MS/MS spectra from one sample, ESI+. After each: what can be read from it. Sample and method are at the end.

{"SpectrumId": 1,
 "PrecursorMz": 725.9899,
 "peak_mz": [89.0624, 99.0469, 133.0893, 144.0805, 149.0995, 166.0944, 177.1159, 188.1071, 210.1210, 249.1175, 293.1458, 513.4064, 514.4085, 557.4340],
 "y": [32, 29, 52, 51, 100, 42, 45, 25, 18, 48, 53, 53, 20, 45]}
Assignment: No formula scored well. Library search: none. Retention 10.0 min.

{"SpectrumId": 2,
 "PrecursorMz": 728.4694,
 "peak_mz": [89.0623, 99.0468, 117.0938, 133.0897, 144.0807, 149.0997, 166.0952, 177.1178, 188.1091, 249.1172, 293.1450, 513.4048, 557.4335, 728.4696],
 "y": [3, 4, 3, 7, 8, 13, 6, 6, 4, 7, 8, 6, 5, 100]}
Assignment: No formula scored well. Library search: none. Retention 10.0 min.

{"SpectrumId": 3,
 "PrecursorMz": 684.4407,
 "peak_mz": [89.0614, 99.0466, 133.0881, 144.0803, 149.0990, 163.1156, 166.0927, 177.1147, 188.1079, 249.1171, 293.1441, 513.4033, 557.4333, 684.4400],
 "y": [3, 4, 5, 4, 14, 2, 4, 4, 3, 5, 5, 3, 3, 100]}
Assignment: Small ions: 99.0466 C5H7O2+, 89.0614 C4H9O2+. No formula scored well. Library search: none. Retention 10.0 min.

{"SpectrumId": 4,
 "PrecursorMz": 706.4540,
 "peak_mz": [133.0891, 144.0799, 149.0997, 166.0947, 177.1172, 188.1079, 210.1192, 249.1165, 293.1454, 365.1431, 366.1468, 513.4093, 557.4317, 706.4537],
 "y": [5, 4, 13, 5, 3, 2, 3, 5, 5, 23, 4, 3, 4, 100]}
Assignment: No formula scored well. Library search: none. Retention 10.0 min.

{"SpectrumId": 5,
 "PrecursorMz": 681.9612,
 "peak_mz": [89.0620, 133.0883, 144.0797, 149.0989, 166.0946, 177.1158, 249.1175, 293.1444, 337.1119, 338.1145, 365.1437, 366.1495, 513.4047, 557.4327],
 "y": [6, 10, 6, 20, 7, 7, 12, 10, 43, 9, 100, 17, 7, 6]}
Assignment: Small ions: 89.0620 C4H9O2+. No formula scored well. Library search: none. Retention 10.0 min.

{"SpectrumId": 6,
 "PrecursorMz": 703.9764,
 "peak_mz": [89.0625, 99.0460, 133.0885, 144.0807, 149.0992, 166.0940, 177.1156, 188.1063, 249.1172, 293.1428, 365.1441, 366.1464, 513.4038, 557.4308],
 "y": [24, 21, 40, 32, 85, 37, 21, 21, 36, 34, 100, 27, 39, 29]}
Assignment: Ranked ion formulas (unconfirmed): C19H22BrF2KN3O16+ (75% of fragment height). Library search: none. Retention 10.1 min.

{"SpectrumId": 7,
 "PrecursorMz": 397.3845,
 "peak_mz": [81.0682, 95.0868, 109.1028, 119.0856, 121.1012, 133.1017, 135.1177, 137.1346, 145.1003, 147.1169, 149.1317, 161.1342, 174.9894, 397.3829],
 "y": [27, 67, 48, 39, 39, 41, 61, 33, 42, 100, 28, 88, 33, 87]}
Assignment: Ion formula probably C29H49+. This scan alone may not settle the call. Retention 11.7 min.
Peak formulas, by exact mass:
m/z 397.3829 C29H49+ (precursor)
m/z 161.1342 C12H17+
m/z 149.1317 C11H17+
m/z 147.1169 C11H15+
m/z 145.1003 C11H13+
m/z 137.1346 C10H17+
m/z 135.1177 C10H15+
m/z 133.1017 C10H13+
m/z 121.1012 C9H13+
m/z 119.0856 C9H11+
m/z 109.1028 C8H13+
m/z 95.0868 C7H11+

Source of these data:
Sample origin: Homo sapiens
MS platform: maXis
Preparation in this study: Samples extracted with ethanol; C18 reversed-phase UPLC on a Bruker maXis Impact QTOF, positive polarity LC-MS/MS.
Material: feces
Method: C18 RP-UPLC maXis Impact positive mode
Clinical group: healthy late preterm infant
Tags: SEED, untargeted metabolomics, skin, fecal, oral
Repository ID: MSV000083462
